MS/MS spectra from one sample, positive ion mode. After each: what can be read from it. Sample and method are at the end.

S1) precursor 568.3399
568.335 ... 609 [precursor] | 510.265 ... 82 | 509.262 ... 825 [C25H43NaO7P+ (C3H9N lost)] | 483.244 ... 15 | 481.227 ... 14 | 385.267 ... 32 | 363.287 ... 38 | 206.017 ... 23 | 184.073 ... 223 | 146.981 ... 124 [C2H5NaO4P+] | 105.111 ... 21 | 104.107 ... 999 [C5H14NO+] | 87.100 ... 11 | 86.096 ... 132 [C5H12N+] | 71.074 ... 11 | 60.081 ... 10
Likely formula C28H52NO7P ([M+Na]+, ion C28H52NNaO7P+).

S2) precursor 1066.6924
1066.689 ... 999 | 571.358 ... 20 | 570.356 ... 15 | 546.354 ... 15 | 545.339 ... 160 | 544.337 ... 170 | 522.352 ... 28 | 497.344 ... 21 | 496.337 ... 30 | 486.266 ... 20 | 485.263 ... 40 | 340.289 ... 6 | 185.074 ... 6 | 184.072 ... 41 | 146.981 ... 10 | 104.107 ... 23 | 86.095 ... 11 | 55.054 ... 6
Fragments with one fitting formula: 104.107 C5H14NO+, 86.095 C5H12N+.

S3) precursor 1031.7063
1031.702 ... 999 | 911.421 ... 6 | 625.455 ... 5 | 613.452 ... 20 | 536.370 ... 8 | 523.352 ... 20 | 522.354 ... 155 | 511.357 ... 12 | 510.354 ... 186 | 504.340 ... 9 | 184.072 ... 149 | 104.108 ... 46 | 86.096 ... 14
Fragments with one fitting formula: 104.108 C5H14NO+, 86.096 C5H12N+. Often a marker: 104.108 (choline); isomers are possible.

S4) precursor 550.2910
550.289 ... 384 [precursor] | 523.358 ... 17 | 522.352 ... 55 | 521.244 ... 15 | 508.252 ... 73 | 507.247 ... 999 [C25H41NaO7P+ (C2H5N lost)] | 505.346 ... 48 | 504.345 ... 47 | 490.240 ... 12 | 489.236 ... 197 [C25H39NaO6P+ (C2H7NO lost)] | 427.280 ... 17 | 409.269 ... 37 | 387.288 ... 50 | 282.002 ... 18 | 184.073 ... 86 | 176.992 ... 14 | 164.007 ... 42 [C2H8NNaO4P+] | 145.997 ... 38 | 120.966 ... 14 | 105.110 ... 18 | 104.107 ... 195 [C5H14NO+] | 60.081 ... 13
Probably LPE 22:5, C27H46NO7P, as [M+Na]+.

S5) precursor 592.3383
592.337 ... 753 [precursor] | 534.266 ... 79 | 533.263 ... 999 [C27H43NaO7P+ (C3H9N lost)] | 410.272 ... 14 | 409.270 ... 179 | 387.288 ... 93 | 146.981 ... 567 [C2H5NaO4P+] | 104.107 ... 23 | 86.097 ... 210 [C5H12N+]
Probably LPC 22:5, C30H52NO7P, as [M+Na]+.

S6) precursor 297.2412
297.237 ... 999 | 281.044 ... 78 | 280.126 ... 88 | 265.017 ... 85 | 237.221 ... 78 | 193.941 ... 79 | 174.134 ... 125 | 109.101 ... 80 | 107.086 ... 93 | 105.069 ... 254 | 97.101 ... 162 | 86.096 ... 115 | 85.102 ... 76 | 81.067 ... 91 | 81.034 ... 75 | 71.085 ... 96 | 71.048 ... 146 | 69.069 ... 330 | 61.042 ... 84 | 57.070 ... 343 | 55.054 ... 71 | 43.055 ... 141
Neutral losses: C2H4O2 to 237.221. Fragments with one fitting formula: 109.101 C8H13+, 107.086 C8H11+, 97.101 C7H13+, 86.096 C5H12N+, 85.102 C6H13+, 81.034 C5H5O+, 71.085 C5H11+, 69.069 C5H9+, 57.070 C4H9+, 55.054 C4H7+, 43.055 C3H7+. Often a marker: 86.096 (leucine or isoleucine immonium); isomers are possible.

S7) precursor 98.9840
98.984 ... 112 [precursor] | 81.470 ... 12 | 81.357 ... 15 | 80.974 ... 999 [H2O3P+ (H2O lost)] | 62.963 ... 167
Ion formula probably H4O4P+. Possibly formed in the source.

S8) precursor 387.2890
387.287 ... 512 [precursor] | 147.115 ... 191 [C11H15+] | 145.100 ... 137 [C11H13+] | 133.101 ... 280 [C10H13+] | 131.085 ... 219 [C10H11+] | 121.101 ... 249 [C9H13+] | 119.085 ... 371 [C9H11+] | 117.070 ... 169 [C9H9+] | 109.101 ... 192 [C8H13+] | 107.085 ... 383 [C8H11+] | 105.070 ... 256 [C8H9+] | 95.086 ... 618 [C7H11+] | 93.070 ... 604 [C7H9+] | 91.054 ... 447 [C7H7+] | 83.086 ... 161 [C6H11+] | 81.070 ... 801 [C6H9+] | 79.054 ... 649 [C6H7+] | 69.070 ... 269 [C5H9+] | 67.055 ... 999 [C5H7+] | 57.034 ... 326 [C3H5O+] | 55.055 ... 368 [C4H7+] | 43.055 ... 135 [C3H7+]
A weak lead: MG 22:5, C25H40O4, [M+H-H2O]+.

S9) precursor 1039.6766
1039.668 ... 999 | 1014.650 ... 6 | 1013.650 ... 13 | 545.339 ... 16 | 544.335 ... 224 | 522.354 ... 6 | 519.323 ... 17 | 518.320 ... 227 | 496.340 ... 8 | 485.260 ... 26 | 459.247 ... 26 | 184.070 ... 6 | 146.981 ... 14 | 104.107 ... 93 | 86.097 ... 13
Fragments with one fitting formula: 104.107 C5H14NO+, 86.097 C5H12N+. Often a marker: 104.107 (choline); isomers are possible.

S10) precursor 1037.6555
1037.653 ... 999 [precursor] | 1032.592 ... 9 | 1028.434 ... 7 | 1025.639 ... 11 | 543.318 ... 22 | 542.320 ... 265 | 534.356 ... 16 | 531.317 ... 9 | 530.321 ... 17 | 520.332 ... 18 | 519.324 ... 23 | 518.320 ... 193 | 510.354 ... 16 | 496.335 ... 6 | 483.246 ... 44 | 459.246 ... 47 | 346.892 ... 12 | 313.269 ... 7 | 206.051 ... 6 | 146.981 ... 10 | 104.107 ... 117 [C5H14NO+] | 56.051 ... 6
Ion formula C50H100N2NaO14P2+; adduct and structure open. This ion alone may not settle the call.

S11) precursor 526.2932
526.289 ... 479 [precursor] | 508.335 ... 73 | 484.250 ... 63 | 483.247 ... 650 [C23H41NaO7P+ (C2H5N lost)] | 386.275 ... 66 | 385.271 ... 682 | 363.287 ... 333 | 251.198 ... 50 | 214.084 ... 317 | 164.008 ... 482 [C2H8NNaO4P+] | 145.997 ... 62 [C2H6NNaO3P+] | 134.117 ... 272 [C6H16NO2+] | 121.100 ... 85 [C9H13+] | 120.966 ... 348 | 104.106 ... 70 [C5H14NO+] | 91.053 ... 53 | 86.060 ... 999 [C4H8NO+] | 81.070 ... 72 [C6H9+] | 79.054 ... 53 [C6H7+] | 62.060 ... 66 [C2H8NO+] | 46.065 ... 51 [C2H8N+] | 44.050 ... 95 [C2H6N+]
Likely formula C25H46NO7P ([M+Na]+, ion C25H46NNaO7P+). This scan alone may not settle the call.

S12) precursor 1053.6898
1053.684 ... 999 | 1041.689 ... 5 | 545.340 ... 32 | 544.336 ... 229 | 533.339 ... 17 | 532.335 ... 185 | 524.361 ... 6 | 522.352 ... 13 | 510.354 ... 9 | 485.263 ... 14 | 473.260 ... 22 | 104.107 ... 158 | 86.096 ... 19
Fragments with one fitting formula: 104.107 C5H14NO+, 86.096 C5H12N+. Often a marker: 104.107 (choline); isomers are possible.

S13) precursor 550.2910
550.289 ... 586 [precursor] | 508.250 ... 55 | 507.247 ... 999 [C25H41NaO7P+ (C2H5N lost)] | 489.234 ... 21 | 427.280 ... 29 | 410.272 ... 30 | 409.270 ... 338 [C25H38NaO3+] | 388.291 ... 25 | 387.288 ... 346 | 195.001 ... 17 | 164.008 ... 764 [C2H8NNaO4P+] | 145.997 ... 52 [C2H6NNaO3P+] | 120.966 ... 356 | 119.084 ... 11 | 95.086 ... 20 | 93.070 ... 19 | 91.054 ... 16 | 81.070 ... 14 | 67.055 ... 14
Probably LPE 22:5, C27H46NO7P, as [M+Na]+.

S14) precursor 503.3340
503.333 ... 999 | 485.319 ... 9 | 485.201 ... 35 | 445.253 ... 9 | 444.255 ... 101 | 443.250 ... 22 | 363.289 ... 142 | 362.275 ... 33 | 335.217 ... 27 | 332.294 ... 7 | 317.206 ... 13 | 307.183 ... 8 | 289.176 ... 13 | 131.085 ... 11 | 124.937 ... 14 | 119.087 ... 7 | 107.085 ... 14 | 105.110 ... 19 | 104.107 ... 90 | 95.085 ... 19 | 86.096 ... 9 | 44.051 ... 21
Ion formula probably C24H50NNaO6P+. What was isolated is the M+1 isotope of that ion.

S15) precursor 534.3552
534.353 ... 735 [precursor] | 516.343 ... 133 [C27H51NO6P+ (H2O lost)] | 475.269 ... 145 | 475.218 ... 23 | 474.262 ... 18 | 351.287 ... 19 | 329.295 ... 24 | 328.292 ... 24 | 327.289 ... 11 | 258.109 ... 19 | 222.021 ... 11 | 184.072 ... 999 [C5H15NO4P+] | 166.061 ... 15 | 148.986 ... 21 | 147.985 ... 13 | 146.981 ... 40 | 124.999 ... 37 | 104.107 ... 907 [C5H14NO+] | 95.086 ... 12 | 86.096 ... 125 [C5H12N+] | 60.081 ... 20 | 57.070 ... 14
Likely formula C27H52NO7P ([M+H]+, ion C27H53NO7P+).

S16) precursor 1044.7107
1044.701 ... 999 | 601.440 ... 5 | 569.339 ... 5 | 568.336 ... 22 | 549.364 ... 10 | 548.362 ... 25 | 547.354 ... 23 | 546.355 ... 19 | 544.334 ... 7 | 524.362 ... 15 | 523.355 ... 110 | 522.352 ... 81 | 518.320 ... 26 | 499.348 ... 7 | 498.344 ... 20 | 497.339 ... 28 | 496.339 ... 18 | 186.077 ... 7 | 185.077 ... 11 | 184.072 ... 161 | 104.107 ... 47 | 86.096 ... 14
Fragments with one fitting formula: 104.107 C5H14NO+, 86.096 C5H12N+. Often a marker: 104.107 (choline); isomers are possible.

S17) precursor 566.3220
566.320 ... 568 [precursor] | 508.250 ... 90 | 507.247 ... 999 [C25H41NaO7P+ (C3H9N lost)] | 482.235 ... 83 | 481.232 ... 889 [C23H39NaO7P+ (C5H11N lost)] | 463.222 ... 71 [C23H37NaO6P+] | 384.256 ... 15 | 383.255 ... 101 | 361.272 ... 65 | 206.019 ... 55 [C4H10NNaO5P+] | 195.002 ... 25 | 184.071 ... 18 | 176.991 ... 16 | 146.982 ... 260 [C2H5NaO4P+] | 129.056 ... 11 | 120.966 ... 40 | 105.110 ... 23 | 104.107 ... 712 [C5H14NO+] | 86.097 ... 149 [C5H12N+] | 86.060 ... 11 | 81.071 ... 16
Probably LPC 20:4, C28H50NO7P, as [M+Na]+.

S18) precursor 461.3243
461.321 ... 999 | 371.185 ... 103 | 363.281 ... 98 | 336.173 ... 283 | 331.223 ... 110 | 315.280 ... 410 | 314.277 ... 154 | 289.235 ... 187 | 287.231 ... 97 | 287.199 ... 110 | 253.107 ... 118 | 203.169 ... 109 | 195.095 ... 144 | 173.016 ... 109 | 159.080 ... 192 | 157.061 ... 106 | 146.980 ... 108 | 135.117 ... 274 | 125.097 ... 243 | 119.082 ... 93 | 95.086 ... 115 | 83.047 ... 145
Fragments with one fitting formula: 135.117 C10H15+, 125.097 C8H13O+, 95.086 C7H11+.

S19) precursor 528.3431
528.341 ... 432 [precursor] | 470.271 ... 68 | 469.268 ... 999 [C23H43NaO6P+ (C3H9N lost)] | 387.289 ... 41 | 146.982 ... 14 | 105.109 ... 13 | 104.107 ... 762 [C5H14NO+] | 86.096 ... 122 [C5H12N+]
Probably LPC O-18:2, C26H52NO6P, as [M+Na]+.

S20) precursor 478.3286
478.328 ... 999 [precursor] | 420.264 ... 6 | 419.256 ... 131 [C21H40O6P+ (C3H9N lost)] | 321.202 ... 7 | 184.072 ... 22 [C5H15NO4P+] | 181.183 ... 8 | 163.014 ... 80 [C5H8O4P+] | 137.131 ... 6 | 124.998 ... 42 | 123.116 ... 24 [C9H15+] | 97.099 ... 14 | 86.097 ... 300 [C5H12N+] | 86.014 ... 44 | 83.087 ... 32 | 57.070 ... 49 [C4H9+]
Probably LPC 16:0, C24H50NO7P, as [M+H-H2O]+.

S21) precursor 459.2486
459.247 ... 999 [precursor] | 415.219 ... 58 [C19H37NaO6P+ (C2H4O lost)] | 335.252 ... 16 [C19H36NaO3+] | 314.275 ... 43 | 313.272 ... 181 [C19H37O3+] | 287.233 ... 54 [C18H32NaO+] | 269.223 ... 31 | 227.175 ... 12 | 217.191 ... 15 | 203.178 ... 15 | 201.163 ... 17 | 176.990 ... 22 | 175.147 ... 26 [C13H19+] | 159.114 ... 16 | 146.981 ... 280 [C2H5NaO4P+] | 133.101 ... 21 [C10H13+] | 131.085 ... 16 [C10H11+] | 98.984 ... 18 | 85.100 ... 15 [C6H13+] | 83.084 ... 18 | 67.054 ... 15 [C5H7+] | 57.069 ... 11
Likely formula C21H41O7P ([M+Na]+, ion C21H41NaO7P+).
Chance of each structure for C21H41O7P [M+Na]+: C=COP(=O)(O)OCC(O)COC(=O)CCCCCCCCCCCCCCC: 25%; CCCCCCCCCCCCCCCC(=O)OCC(O)COP1(=O)OCCO1 (in silico): 10%; other: 65%

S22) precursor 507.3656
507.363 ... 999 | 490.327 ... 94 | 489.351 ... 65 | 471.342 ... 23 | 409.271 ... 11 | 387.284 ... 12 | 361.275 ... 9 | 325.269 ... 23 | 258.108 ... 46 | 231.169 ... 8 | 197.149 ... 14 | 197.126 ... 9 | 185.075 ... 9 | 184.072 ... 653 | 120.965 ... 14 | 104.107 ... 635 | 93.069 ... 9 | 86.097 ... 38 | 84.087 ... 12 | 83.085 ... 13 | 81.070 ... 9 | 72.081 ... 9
Fragments with one fitting formula: 104.107 C5H14NO+, 86.097 C5H12N+. Often a marker: 104.107 (choline); isomers are possible.

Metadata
Species: Homo sapiens
Acquired on: 6545 Q-TOF LC/MS
Study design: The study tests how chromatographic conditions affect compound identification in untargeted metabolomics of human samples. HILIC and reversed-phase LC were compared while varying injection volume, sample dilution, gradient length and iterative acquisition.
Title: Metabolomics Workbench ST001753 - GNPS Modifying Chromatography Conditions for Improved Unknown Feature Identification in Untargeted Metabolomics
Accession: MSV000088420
